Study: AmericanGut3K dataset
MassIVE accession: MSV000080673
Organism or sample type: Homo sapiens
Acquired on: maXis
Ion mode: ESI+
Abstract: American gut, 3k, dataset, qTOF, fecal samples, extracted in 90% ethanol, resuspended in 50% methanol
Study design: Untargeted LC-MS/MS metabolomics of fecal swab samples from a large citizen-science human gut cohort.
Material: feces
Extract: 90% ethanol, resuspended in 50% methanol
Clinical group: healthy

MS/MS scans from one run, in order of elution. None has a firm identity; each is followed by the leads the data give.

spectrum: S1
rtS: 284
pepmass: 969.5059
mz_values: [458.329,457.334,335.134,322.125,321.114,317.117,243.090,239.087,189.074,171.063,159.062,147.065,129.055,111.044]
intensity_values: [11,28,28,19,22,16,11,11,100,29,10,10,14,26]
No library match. No confident formula. Low-mass fragments fit 147.065 C6H11O4+, 111.044 C6H7O2+.

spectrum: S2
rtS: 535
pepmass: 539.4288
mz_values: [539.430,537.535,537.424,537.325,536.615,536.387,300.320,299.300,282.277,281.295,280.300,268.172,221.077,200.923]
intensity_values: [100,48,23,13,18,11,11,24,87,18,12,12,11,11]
Tentative composition C32H59O6+. The call may need more than this one scan. Much of the strong signal is not assigned to this ion.

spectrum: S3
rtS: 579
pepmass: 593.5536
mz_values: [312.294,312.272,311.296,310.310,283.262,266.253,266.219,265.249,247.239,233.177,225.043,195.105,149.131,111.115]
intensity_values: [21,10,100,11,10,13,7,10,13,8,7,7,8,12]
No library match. No confident formula.

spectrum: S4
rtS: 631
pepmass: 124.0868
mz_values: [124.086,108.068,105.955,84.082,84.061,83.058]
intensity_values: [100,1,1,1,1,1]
Tentative composition C6H10N3+.
